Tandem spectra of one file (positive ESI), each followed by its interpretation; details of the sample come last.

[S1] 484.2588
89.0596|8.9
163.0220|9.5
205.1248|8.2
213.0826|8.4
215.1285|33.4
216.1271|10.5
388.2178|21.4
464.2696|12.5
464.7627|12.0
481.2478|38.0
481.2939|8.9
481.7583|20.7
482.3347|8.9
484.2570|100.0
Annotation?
Low-mass fragments fit 89.0596 C4H9O2+. Often a marker: 89.0596 (polyethylene glycol unit); isomers are possible. Formula: undetermined. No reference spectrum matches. tR 232 s.

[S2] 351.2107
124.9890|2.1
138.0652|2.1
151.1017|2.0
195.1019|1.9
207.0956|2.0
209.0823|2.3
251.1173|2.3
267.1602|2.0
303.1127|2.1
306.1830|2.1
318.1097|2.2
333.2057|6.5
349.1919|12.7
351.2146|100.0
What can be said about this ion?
Low-mass fragments fit 138.0652 C6H8N3O+. Formula: undetermined. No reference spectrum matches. tR 213 s.

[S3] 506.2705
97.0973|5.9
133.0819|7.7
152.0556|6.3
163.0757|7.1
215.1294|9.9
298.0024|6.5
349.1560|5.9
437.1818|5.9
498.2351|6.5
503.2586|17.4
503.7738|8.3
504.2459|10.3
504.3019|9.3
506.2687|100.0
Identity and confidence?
Best ion formula, uncertain: C25H41NNaO8+. This ion alone may not settle the call. tR 232 s.

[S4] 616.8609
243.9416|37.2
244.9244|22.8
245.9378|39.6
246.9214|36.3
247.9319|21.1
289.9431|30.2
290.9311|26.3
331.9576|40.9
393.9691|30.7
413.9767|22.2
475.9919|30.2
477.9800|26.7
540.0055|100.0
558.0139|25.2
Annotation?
Reads as inorganic or metal-containing ion. tR 202 s.

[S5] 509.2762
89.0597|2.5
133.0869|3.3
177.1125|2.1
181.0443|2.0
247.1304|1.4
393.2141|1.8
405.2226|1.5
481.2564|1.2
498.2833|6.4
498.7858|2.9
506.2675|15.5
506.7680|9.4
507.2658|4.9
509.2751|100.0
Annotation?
Low-mass fragments fit 89.0597 C4H9O2+. Often a marker: 89.0597 (polyethylene glycol unit); isomers are possible. Formula: undetermined. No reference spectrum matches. tR 190 s.

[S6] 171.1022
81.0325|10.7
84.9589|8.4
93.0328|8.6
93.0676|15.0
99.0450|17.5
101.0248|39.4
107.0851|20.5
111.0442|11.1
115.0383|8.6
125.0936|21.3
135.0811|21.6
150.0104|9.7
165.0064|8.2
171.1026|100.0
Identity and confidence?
Ion formula C9H15O3+; adduct and structure open. A better scan would help confirm this. tR 231 s.

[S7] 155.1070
85.0287|10.4 C4H5O2+
91.0554|4.3
93.0687|11.7
95.0854|89.0 C7H11+
99.0459|10.4
99.0806|11.1 C6H11O+
109.1012|17.0 C8H13+
110.0141|4.3
113.0599|20.3 C6H9O2+
119.0834|20.2
127.1100|10.5
137.0956|21.8 C9H13O+
142.0543|5.9
155.1060|100.0 precursor
Best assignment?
Ion C9H15O2+, likely [M+H]+ of C9H14O2; structure open. tR 203 s.
Candidates for C9H14O2 [M+H]+, with the chance of each: 5-pent-1-enyloxolan-2-one, CCCC=CC1CCC(=O)O1: 0.13; 5-(3-methylbut-1-enyl)oxolan-2-one, CC(C)C=CC1CCC(=O)O1: 0.04; not listed: 0.83

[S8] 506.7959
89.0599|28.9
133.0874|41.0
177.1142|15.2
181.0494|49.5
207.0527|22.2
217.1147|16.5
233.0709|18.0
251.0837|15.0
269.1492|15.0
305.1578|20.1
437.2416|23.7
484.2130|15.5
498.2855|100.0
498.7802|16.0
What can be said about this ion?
Low-mass fragments fit 89.0599 C4H9O2+. Often a marker: 89.0599 (polyethylene glycol unit); isomers are possible. Formula: undetermined. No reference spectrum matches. tR 188 s.

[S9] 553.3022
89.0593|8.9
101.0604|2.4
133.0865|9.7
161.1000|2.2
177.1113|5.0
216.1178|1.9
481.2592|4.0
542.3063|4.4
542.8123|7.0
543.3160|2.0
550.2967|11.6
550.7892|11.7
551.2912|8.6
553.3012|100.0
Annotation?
Low-mass fragments fit 89.0593 C4H9O2+. Often a marker: 89.0593 (polyethylene glycol unit); isomers are possible. Formula: undetermined. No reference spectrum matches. tR 195 s.

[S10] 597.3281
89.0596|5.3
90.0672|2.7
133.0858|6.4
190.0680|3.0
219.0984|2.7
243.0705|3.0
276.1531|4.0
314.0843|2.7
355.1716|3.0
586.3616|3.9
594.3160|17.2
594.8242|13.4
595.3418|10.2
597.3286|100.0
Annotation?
Low-mass fragments fit 133.0858 C6H13O3+, 89.0596 C4H9O2+. Often a marker: 133.0858 (polyethylene glycol unit), 89.0596 (polyethylene glycol unit); isomers are possible. Formula: undetermined. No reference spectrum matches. tR 198 s.

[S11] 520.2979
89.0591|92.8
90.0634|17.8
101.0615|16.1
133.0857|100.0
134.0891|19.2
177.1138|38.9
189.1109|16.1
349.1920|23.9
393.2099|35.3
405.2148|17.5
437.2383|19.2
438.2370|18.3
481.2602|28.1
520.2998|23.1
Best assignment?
Low-mass fragments fit 133.0857 C6H13O3+, 89.0591 C4H9O2+. Often a marker: 133.0857 (polyethylene glycol unit), 89.0591 (polyethylene glycol unit); isomers are possible. Formula: undetermined. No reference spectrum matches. tR 192 s.

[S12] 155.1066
85.0275|9.9 C4H5O2+
87.0486|4.6
91.0546|7.8 C7H7+
93.0687|6.6
95.0846|26.7 C7H11+
99.0415|9.1
99.0807|16.2 C6H11O+
109.1010|33.8 C8H13+
113.0594|10.2 C6H9O2+
119.0863|20.0
132.0450|5.6
137.0988|19.2
140.0326|5.0
155.1078|100.0 precursor
What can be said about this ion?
Ion C9H15O2+, likely [M+H]+ of C9H14O2; structure open. A better scan would help confirm this. tR 204 s.
Candidates for C9H14O2 [M+H]+, with the chance of each: 5-pent-1-enyloxolan-2-one, CCCC=CC1CCC(=O)O1: 0.13; 5-(3-methylbut-1-enyl)oxolan-2-one, CC(C)C=CC1CCC(=O)O1: 0.04; not listed: 0.83

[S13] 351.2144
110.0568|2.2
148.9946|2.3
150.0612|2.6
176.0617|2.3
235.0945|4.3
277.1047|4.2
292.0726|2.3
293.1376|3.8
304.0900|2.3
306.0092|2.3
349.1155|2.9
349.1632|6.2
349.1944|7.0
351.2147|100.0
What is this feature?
Best ion formula, uncertain: C18H32NaO5+. This spectrum alone may not be enough to confirm it. tR 194 s.

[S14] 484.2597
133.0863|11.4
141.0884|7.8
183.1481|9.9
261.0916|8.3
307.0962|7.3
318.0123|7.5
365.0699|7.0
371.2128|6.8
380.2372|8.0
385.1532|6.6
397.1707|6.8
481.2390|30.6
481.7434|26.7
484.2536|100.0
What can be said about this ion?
Low-mass fragments fit 133.0863 C6H13O3+. Often a marker: 133.0863 (polyethylene glycol unit); isomers are possible. Formula: undetermined. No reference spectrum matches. tR 229 s.

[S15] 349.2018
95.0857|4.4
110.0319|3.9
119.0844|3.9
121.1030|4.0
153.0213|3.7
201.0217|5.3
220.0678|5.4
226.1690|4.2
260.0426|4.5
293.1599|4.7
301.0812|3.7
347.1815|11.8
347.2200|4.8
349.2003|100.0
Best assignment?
Best ion formula, uncertain: C20H29O5+. A better scan would help confirm this. tR 205 s.

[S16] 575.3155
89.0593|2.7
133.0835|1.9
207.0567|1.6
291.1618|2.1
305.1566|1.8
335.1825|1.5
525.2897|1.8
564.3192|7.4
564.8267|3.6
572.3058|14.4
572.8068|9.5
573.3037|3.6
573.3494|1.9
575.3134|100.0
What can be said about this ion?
Low-mass fragments fit 89.0593 C4H9O2+. Often a marker: 89.0593 (polyethylene glycol unit); isomers are possible. Formula: undetermined. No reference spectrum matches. tR 196 s.

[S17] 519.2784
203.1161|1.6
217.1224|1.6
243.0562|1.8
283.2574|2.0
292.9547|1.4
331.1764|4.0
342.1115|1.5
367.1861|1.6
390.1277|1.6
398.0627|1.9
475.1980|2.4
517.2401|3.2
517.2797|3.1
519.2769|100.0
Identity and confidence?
Best ion formula, uncertain: C23H44NaO11+. This ion alone may not settle the call. tR 218 s.

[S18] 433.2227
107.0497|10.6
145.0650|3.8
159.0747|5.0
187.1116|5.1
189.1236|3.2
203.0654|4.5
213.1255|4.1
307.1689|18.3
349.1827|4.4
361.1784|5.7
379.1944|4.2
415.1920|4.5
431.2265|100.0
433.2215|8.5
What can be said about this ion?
Ion formula C24H33O7+; adduct and structure open. A better scan would help confirm this. Much of the strong signal is not assigned to this ion. tR 209 s.

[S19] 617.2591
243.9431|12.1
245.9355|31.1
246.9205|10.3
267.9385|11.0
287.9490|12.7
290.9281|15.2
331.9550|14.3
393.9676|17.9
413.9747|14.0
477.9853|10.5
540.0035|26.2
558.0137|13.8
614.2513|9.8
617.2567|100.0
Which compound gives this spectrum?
Best ion formula, uncertain: C30H42NaO12+. A better scan would help confirm this. Much of the strong signal is not assigned to this ion. tR 209 s.

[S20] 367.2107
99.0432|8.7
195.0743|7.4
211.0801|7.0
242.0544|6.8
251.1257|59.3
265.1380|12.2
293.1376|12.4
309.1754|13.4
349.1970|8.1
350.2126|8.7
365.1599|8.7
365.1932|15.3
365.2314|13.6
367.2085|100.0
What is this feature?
Best ion formula, uncertain: C18H32NaO6+. A better scan would help confirm this. tR 191 s.

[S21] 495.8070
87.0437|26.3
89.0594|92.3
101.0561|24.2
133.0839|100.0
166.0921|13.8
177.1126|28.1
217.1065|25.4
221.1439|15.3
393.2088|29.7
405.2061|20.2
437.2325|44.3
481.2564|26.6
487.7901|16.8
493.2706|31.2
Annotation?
Low-mass fragments fit 89.0594 C4H9O2+, 87.0437 C4H7O2+. Often a marker: 89.0594 (polyethylene glycol unit); isomers are possible. Formula: undetermined. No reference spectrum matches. tR 189 s.

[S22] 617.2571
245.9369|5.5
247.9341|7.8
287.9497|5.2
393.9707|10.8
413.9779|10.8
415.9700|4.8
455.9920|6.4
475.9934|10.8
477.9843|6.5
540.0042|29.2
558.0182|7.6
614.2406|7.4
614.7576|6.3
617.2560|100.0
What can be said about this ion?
Best ion formula, uncertain: C30H42NaO12+. A better scan would help confirm this. tR 208 s.

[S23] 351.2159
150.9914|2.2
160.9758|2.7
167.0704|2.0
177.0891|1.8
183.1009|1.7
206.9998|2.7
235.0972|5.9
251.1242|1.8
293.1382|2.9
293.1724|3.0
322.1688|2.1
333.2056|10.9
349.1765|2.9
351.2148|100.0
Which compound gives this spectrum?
Ion formula C20H31O5+; adduct and structure open. tR 193 s.

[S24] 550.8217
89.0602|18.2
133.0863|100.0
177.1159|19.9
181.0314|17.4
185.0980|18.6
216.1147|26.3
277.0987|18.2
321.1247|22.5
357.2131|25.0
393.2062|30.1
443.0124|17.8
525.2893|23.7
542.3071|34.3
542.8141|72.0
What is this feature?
Low-mass fragments fit 133.0863 C6H13O3+, 89.0602 C4H9O2+. Often a marker: 133.0863 (polyethylene glycol unit), 89.0602 (polyethylene glycol unit); isomers are possible. Formula: undetermined. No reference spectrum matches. tR 194 s.

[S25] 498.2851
89.0599|96.3
133.0861|100.0
166.0943|24.0
177.1133|33.8
210.1198|16.9
261.1325|21.2 C12H21O6+
305.1603|24.9 C17H23NO4+•
393.2145|15.1 C21H31NO6+•
405.2069|21.6 C26H29O4+
437.2361|32.0
449.2281|15.6
481.2705|26.8
493.2666|28.1
498.2814|45.9 precursor
What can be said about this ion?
Best ion formula, uncertain: C29H40NO6+. A better scan would help confirm this. tR 189 s.

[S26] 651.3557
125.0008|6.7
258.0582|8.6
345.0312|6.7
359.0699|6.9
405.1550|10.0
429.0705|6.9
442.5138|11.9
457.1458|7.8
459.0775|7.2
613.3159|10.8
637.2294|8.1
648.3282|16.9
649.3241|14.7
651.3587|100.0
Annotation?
Ion formula C29H56NaO14+; adduct and structure open. This ion alone may not settle the call. tR 226 s.

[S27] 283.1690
89.0588|6.2
107.0494|100.0 C7H7O+
108.0665|9.0
133.0623|19.8
147.0803|9.6 C10H11O+
152.0692|4.7
163.0704|5.3
176.0770|5.5
189.1304|10.0
219.0653|5.8
224.1654|5.1
250.2013|5.3
277.0450|7.3
283.1693|13.6 precursor
Identity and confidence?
Best ion formula, uncertain: C19H23O2+. A better scan would help confirm this. tR 209 s.

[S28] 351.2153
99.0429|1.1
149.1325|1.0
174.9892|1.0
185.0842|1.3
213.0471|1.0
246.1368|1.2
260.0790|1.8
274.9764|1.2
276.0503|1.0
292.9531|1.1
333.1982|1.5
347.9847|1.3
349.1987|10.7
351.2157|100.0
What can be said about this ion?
Best ion formula, uncertain: C20H31O5+. A better scan would help confirm this. tR 214 s.

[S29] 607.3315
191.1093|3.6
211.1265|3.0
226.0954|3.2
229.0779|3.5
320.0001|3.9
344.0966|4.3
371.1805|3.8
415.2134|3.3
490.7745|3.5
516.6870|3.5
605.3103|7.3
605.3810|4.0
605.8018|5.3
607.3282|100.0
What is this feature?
Best ion formula, uncertain: C27H52NaO13+. This ion alone may not settle the call. tR 225 s.
